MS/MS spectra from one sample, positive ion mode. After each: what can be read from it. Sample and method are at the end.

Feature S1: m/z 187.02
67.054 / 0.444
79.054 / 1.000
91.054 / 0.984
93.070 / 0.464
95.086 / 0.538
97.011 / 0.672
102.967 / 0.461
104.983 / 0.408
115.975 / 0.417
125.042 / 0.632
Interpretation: No confident formula. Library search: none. Elutes at 340 s.

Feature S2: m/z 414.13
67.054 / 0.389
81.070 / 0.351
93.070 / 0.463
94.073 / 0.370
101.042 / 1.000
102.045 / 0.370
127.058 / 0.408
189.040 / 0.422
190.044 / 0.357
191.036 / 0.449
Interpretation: Small ions: 93.070 C7H9+, 81.070 C6H9+, 67.054 C5H7+. No confident formula. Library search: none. Elutes at 340 s.

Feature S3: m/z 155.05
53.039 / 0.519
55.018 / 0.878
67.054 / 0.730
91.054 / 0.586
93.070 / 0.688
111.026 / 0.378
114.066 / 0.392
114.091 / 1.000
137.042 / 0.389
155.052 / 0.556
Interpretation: Small ions: 93.070 C7H9+, 91.054 C7H7+. No confident formula. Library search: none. Elutes at 340 s.

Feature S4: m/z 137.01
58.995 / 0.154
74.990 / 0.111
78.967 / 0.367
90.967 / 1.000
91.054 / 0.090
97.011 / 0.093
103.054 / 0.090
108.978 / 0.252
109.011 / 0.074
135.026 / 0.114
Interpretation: No confident formula. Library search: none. Elutes at 341 s.

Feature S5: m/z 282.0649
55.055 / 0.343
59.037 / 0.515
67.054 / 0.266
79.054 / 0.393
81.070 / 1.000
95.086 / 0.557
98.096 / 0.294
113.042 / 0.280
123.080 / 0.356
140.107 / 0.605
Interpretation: Small ions: 140.107 C8H14NO+, 123.080 C8H11O+, 98.096 C6H12N+, 95.086 C7H11+, 81.070 C6H9+, 79.054 C6H7+, 67.054 C5H7+, 55.055 C4H7+. No confident formula. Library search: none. Elutes at 341 s.

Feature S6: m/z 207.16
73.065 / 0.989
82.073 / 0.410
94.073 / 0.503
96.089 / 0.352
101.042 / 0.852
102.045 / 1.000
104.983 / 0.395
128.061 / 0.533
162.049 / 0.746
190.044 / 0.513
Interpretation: Small ions: 73.065 C4H9O+. No confident formula. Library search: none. Elutes at 342 s.

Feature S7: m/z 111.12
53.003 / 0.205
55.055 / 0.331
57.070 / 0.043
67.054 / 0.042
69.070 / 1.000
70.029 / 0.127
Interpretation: No confident formula. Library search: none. Elutes at 342 s.

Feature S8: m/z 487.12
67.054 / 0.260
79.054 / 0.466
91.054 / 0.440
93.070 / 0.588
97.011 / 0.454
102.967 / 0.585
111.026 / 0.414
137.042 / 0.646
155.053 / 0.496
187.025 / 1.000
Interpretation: Small ions: 93.070 C7H9+, 91.054 C7H7+, 79.054 C6H7+, 67.054 C5H7+. No confident formula. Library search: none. Elutes at 342 s.

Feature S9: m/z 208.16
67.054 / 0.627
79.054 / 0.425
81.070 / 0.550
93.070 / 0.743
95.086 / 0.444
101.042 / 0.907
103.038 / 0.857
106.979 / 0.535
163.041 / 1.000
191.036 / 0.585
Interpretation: No confident formula. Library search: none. Elutes at 342 s.

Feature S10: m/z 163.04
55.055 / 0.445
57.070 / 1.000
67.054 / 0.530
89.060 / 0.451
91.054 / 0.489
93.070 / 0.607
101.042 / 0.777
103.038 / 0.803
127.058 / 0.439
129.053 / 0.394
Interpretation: Small ions: 91.054 C7H7+, 89.060 C4H9O2+. No confident formula. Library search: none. Elutes at 344 s.

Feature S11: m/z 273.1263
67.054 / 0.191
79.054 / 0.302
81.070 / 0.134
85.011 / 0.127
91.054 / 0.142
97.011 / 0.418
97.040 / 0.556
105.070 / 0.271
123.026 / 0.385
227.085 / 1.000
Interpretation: Small ions: 105.070 C8H9+, 97.040 C4H5N2O+, 91.054 C7H7+, 81.070 C6H9+, 79.054 C6H7+, 67.054 C5H7+. No confident formula. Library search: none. Elutes at 345 s.

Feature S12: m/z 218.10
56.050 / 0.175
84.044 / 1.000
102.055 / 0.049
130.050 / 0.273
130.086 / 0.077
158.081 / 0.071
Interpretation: Small ions: 56.050 C3H6N+. No confident formula. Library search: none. Elutes at 346 s.

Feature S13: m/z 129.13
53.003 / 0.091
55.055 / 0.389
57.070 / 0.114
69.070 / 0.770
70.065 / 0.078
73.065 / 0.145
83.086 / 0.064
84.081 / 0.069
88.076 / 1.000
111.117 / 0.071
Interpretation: No confident formula. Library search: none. Elutes at 347 s.

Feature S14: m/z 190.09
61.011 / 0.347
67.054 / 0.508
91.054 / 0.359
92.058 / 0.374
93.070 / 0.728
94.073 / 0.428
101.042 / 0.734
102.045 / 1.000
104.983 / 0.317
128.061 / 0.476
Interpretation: Small ions: 67.054 C5H7+. No confident formula. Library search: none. Elutes at 347 s.

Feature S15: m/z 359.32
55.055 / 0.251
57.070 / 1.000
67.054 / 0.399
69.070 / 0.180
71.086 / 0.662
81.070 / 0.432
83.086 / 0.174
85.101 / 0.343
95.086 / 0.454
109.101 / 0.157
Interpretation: Small ions: 109.101 C8H13+, 95.086 C7H11+, 85.101 C6H13+, 83.086 C6H11+, 81.070 C6H9+, 71.086 C5H11+, 69.070 C5H9+, 67.054 C5H7+, 57.070 C4H9+, 55.055 C4H7+. No confident formula. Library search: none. Elutes at 348 s.

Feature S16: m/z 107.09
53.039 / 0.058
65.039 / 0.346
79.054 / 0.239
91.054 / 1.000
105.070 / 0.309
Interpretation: No confident formula. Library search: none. Elutes at 348 s.

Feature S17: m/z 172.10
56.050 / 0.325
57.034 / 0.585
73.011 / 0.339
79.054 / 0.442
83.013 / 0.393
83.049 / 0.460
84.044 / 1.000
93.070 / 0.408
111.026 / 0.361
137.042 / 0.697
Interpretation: No confident formula. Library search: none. Elutes at 348 s.

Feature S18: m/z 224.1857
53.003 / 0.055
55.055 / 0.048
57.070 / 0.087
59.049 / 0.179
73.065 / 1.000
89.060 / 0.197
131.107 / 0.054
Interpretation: No confident formula. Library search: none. Elutes at 350 s.

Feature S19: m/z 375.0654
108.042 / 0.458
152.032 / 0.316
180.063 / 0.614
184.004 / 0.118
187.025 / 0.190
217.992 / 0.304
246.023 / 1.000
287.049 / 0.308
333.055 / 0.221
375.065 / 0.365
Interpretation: No confident formula. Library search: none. Elutes at 350 s.

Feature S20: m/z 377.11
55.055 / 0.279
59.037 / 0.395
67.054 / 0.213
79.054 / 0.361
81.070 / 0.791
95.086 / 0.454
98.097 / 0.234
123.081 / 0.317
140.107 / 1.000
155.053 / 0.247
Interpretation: Small ions: 140.107 C8H14NO+, 123.081 C8H11O+, 98.097 C6H12N+, 95.086 C7H11+, 81.070 C6H9+, 79.054 C6H7+, 67.054 C5H7+, 55.055 C4H7+. No confident formula. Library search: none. Elutes at 350 s.

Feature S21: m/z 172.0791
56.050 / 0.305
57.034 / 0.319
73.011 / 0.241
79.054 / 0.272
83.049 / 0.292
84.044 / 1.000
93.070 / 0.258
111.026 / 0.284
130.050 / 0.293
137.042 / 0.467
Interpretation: Small ions: 93.070 C7H9+, 84.044 C4H6NO+, 83.049 C5H7O+, 79.054 C6H7+, 57.034 C3H5O+, 56.050 C3H6N+. No confident formula. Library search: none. Elutes at 351 s.

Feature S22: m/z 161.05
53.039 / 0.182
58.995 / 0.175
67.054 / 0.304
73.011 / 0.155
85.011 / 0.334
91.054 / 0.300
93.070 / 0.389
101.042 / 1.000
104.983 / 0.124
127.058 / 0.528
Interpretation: Small ions: 53.039 C4H5+. No confident formula. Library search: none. Elutes at 351 s.

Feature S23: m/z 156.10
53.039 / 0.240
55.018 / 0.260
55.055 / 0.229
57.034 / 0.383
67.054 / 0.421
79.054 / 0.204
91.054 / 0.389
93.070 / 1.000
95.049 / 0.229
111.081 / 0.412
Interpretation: Small ions: 111.081 C7H11O+, 95.049 C6H7O+, 93.070 C7H9+, 79.054 C6H7+. No confident formula. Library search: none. Elutes at 352 s.

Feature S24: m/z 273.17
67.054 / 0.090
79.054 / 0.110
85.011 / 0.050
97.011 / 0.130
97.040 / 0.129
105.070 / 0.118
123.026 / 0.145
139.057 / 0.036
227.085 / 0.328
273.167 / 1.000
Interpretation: Small ions: 97.040 C4H5N2O+, 79.054 C6H7+, 67.054 C5H7+. No confident formula. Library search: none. Elutes at 352 s.

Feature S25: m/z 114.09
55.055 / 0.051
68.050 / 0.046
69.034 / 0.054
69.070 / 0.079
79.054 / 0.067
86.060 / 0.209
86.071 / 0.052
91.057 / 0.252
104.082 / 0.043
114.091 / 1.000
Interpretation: Small ions: 86.071 C3H8N3+, 86.060 C4H8NO+, 69.070 C5H9+, 69.034 C4H5O+, 68.050 C4H6N+, 55.055 C4H7+. No confident formula. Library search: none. Elutes at 353 s.

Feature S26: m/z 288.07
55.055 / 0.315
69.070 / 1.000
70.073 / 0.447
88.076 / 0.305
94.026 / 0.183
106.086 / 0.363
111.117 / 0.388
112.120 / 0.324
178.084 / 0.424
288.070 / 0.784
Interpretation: Small ions: 106.086 C4H12NO2+, 88.076 C4H10NO+, 69.070 C5H9+, 55.055 C4H7+. No confident formula. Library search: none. Elutes at 354 s.

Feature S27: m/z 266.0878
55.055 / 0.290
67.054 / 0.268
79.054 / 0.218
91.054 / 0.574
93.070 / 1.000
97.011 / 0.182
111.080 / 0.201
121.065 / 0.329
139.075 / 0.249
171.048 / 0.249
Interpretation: Small ions: 55.055 C4H7+. No confident formula. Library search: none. Elutes at 354 s.

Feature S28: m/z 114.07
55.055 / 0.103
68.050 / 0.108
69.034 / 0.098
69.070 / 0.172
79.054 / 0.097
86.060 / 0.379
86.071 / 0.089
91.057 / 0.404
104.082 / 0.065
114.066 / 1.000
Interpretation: No confident formula. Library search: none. Elutes at 355 s.

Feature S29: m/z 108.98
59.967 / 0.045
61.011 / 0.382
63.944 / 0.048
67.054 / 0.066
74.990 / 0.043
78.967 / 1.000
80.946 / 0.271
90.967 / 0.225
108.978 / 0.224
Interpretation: Likely inorganic or metal-containing ion. Confidence 0.80. Elutes at 356 s.

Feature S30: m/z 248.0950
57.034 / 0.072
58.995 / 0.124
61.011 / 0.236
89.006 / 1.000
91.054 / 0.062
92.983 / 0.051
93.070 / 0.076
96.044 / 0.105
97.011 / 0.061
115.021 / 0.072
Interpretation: Small ions: 96.044 C5H6NO+, 93.070 C7H9+, 91.054 C7H7+, 57.034 C3H5O+. No confident formula. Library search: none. Elutes at 356 s.

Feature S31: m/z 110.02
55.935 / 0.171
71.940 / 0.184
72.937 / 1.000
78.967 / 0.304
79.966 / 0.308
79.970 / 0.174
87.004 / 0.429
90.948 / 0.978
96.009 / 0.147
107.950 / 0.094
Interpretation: Likely inorganic or metal-containing ion. Confidence 0.80. Elutes at 356 s.

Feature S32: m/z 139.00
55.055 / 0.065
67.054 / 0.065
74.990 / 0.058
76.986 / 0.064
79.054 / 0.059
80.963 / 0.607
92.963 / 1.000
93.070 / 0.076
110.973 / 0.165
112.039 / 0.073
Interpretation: No confident formula. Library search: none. Elutes at 356 s.

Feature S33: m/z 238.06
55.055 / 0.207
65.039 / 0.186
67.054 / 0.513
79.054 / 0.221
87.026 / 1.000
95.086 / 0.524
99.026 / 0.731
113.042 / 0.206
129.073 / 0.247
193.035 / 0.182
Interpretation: Small ions: 79.054 C6H7+, 67.054 C5H7+, 65.039 C5H5+, 55.055 C4H7+. No confident formula. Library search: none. Elutes at 356 s.

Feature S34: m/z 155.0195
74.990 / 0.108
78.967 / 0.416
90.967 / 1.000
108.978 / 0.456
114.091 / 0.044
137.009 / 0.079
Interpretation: No confident formula. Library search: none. Elutes at 358 s.

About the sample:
Mass spectrometer: Q Exactive
Method: MS/MS fragmentation, positive mode
Material: metabolite standard mixture 3 (sugars, organic acids, phosphates, nucleotides)
Run type: standard
Dataset: Glasgow Polyomics Metabolite Standards (mainly amino acid, sugar, nucleotide, and TCA cycle metabolism) measured with pHILIC and HILIC gradients
